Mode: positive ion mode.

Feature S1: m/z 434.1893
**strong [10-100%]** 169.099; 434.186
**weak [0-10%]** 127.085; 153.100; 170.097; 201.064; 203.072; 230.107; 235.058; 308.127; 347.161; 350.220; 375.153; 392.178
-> Tentative composition C25H28N3O2S+. tR 36 s.

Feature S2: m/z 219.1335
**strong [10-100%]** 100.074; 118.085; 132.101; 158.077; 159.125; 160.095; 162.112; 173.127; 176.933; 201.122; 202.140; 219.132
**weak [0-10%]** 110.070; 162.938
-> Precursor loses H2O to 201.122, CH2O2 to 173.127. Ion C9H19N2O4+, likely [M+H]+ of C9H18N2O4; structure open. Class: Carboxylic acids and derivatives. tR 45 s.
Candidates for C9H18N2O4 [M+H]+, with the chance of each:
  Serylleucine, CC(C)CC(NC(=O)C(N)CO)C(=O)O 19%
  CC(C)CC(NC(=O)C(O)CN)C(=O)O 7%
  not listed 74%

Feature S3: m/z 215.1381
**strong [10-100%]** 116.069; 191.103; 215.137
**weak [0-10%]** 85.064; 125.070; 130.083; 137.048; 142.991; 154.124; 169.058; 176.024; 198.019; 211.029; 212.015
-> Tentative composition C10H19N2O3+. This scan alone may not settle the call. tR 31 s.

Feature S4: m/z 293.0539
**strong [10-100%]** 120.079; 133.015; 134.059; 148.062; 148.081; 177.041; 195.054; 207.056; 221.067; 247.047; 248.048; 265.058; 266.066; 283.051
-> Precursor loses CO to 265.058, CH2O2 to 247.047. Tentative composition C16H9N2O4+. This scan alone may not settle the call. tR 52 s.

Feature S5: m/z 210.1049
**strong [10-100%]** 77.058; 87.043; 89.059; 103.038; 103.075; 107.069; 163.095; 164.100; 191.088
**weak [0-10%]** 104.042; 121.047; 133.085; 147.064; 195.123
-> No confident match or formula. tR 51 s.

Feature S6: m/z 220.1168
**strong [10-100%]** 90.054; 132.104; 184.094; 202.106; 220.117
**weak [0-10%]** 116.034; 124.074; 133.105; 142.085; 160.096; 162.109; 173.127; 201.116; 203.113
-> Precursor loses H2O to 202.106, 2 H2O to 184.094. Likely pantothenic acid, CC(C)(CO)C(O)C(=O)NCCC(=O)O (C9H17NO5, [M+H]+). Class: Organooxygen compounds. tR 48 s.
Candidates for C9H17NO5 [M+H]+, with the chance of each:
  pantothenic acid, CC(C)(CO)C(O)C(=O)NCCC(=O)O 88%
  not listed 12%

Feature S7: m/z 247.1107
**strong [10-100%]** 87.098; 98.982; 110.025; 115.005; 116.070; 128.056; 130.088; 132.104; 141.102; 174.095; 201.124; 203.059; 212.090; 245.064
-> Low-mass fragments fit 141.102 C7H13N2O+, 116.070 C5H10NO2+. tR 57 s.

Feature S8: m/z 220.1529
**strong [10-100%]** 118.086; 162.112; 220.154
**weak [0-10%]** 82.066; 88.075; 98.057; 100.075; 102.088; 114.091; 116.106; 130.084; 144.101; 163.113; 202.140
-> Ion C10H22NO4+, likely [M+H]+ of C10H21NO4; structure open. tR 33 s.

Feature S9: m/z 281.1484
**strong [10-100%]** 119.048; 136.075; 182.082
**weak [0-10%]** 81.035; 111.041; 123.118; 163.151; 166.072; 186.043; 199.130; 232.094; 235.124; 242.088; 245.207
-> Tentative composition C14H21N2O4+. Class: Carboxylic acids and derivatives. tR 62 s.

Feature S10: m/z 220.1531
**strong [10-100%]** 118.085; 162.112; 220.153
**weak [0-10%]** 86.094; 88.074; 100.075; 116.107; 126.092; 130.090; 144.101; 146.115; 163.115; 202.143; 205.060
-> Ion C10H22NO4+, likely [M+H]+ of C10H21NO4; structure open. tR 32 s.

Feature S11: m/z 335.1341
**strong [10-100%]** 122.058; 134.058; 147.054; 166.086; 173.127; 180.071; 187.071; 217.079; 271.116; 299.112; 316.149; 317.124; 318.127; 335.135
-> Precursor loses 2 H2O to 299.112, CH2O2 + H2O to 271.116. Tentative composition C15H19N4O5+. tR 42 s.

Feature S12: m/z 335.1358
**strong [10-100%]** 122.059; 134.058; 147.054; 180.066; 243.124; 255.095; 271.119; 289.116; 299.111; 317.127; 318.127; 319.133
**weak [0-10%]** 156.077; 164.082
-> Precursor loses CH2O2 + H2O to 271.119. tR 45 s.

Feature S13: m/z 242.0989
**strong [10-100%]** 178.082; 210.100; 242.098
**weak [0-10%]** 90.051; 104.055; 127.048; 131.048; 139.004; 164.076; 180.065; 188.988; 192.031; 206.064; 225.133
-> Precursor loses CH2O2 + H2O to 178.082. Tentative composition C9H17NNaO5+. This scan alone may not settle the call. tR 48 s.

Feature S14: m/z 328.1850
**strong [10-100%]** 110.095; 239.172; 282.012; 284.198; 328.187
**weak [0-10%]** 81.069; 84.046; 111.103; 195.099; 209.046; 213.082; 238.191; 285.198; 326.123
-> Low-mass fragments fit 110.095 C7H12N+, 81.069 C6H9+. tR 35 s.

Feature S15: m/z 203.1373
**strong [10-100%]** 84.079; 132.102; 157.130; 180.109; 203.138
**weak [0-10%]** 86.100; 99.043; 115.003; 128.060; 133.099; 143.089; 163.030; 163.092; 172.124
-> Precursor loses CH2O2 to 157.130. Low-mass fragments fit 132.102 C6H14NO2+, 84.079 C5H10N+. tR 47 s.

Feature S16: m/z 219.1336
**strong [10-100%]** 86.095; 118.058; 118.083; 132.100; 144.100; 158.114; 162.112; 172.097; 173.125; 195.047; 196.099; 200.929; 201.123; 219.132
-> Precursor loses H2O to 201.123, C2H5NO2 to 144.100. Ion C9H19N2O4+, likely [M+H]+ of C9H18N2O4; structure open. tR 44 s.

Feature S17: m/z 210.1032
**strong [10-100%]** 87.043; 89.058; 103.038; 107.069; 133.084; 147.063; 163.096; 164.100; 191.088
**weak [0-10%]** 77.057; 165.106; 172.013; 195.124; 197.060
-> No annotation. tR 48 s.

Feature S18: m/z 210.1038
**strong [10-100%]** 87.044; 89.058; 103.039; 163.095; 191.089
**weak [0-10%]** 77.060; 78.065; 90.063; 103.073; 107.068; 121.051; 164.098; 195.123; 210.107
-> No annotation. tR 51 s.

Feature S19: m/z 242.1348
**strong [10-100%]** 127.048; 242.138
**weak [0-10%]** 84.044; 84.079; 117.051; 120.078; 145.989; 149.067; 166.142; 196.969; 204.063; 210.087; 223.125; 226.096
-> Low-mass fragments fit 84.079 C5H10N+. tR 40 s.

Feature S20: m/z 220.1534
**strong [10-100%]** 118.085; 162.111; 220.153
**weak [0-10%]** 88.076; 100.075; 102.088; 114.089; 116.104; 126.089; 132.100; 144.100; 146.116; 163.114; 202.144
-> Ion C10H22NO4+, likely [M+H]+ of C10H21NO4; structure open. tR 38 s.

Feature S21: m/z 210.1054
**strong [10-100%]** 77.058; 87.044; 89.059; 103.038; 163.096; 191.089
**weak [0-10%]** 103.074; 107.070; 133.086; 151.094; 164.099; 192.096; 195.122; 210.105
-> Low-mass fragments fit 103.038 C4H7O3+. tR 53 s.

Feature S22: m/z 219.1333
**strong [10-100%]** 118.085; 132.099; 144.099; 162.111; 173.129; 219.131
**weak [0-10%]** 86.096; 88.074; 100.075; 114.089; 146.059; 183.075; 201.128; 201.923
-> Precursor loses C2H5NO2 to 144.099. Ion C9H19N2O4+, likely [M+H]+ of C9H18N2O4; structure open. Class: Carboxylic acids and derivatives. tR 43 s.

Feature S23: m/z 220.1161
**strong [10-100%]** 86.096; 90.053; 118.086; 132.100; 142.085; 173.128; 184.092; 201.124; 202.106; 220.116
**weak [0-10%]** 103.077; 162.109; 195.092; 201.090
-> Low-mass fragments fit 86.096 C5H12N+. Commonly read as 86.096 (leucine or isoleucine immonium), though other structures fit. tR 47 s.

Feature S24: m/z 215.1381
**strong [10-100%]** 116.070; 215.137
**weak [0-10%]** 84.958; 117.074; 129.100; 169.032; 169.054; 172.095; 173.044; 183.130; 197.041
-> Ion C10H19N2O3+, likely [M+H]+ of C10H18N2O3; structure open. Class: Carboxylic acids and derivatives. This scan alone may not settle the call. tR 40 s.

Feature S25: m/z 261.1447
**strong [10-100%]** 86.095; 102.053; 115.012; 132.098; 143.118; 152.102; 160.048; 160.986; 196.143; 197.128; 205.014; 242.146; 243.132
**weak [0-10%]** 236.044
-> Precursor loses H2O to 243.132, CH2O2 + H2O to 197.128. Ion C11H21N2O5+, likely [M+H]+ of C11H20N2O5; structure open. Class: Carboxylic acids and derivatives. tR 53 s.
Candidates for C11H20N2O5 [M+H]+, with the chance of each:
  gamma-Glutamylleucine, CC(C)CC(NC(=O)CCC(N)C(=O)O)C(=O)O 14%
  gamma-Glu-Ile, CCC(C)C(NC(=O)CCC(N)C(=O)O)C(=O)O 4%
  not listed 82%

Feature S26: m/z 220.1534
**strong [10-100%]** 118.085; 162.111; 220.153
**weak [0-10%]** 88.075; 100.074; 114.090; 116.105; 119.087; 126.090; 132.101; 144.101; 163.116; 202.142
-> Precursor loses H2O to 202.142. Ion C10H22NO4+, likely [M+H]+ of C10H21NO4; structure open. tR 37 s.

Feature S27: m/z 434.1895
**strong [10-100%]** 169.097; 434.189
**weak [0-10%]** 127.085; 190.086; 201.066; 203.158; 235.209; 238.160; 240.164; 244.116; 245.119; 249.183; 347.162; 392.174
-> Tentative composition C25H28N3O2S+. This scan alone may not settle the call. tR 35 s.

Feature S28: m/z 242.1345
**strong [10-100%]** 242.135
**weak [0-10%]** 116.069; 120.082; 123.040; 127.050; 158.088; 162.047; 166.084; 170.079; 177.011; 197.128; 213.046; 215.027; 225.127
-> Tentative composition C10H21NNaO4+. This ion alone may not settle the call. tR 38 s.

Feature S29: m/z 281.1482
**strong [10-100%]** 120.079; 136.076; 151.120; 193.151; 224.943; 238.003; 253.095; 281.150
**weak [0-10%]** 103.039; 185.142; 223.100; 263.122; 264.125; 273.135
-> Low-mass fragments fit 136.076 C8H10NO+, 120.079 C8H10N+, 103.039 C4H7O3+. Commonly read as 136.076 (tyrosine immonium), though other structures fit. Tentative formulas, best first: C14H21N2O4+ 0.23. tR 60 s.

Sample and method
Sample origin: Homo sapiens
Mass spectrometer: maXis
Study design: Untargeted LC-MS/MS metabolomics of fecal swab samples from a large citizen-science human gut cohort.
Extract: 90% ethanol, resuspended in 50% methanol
Material: feces
Title: AmericanGut3K dataset
Tags: Fecal
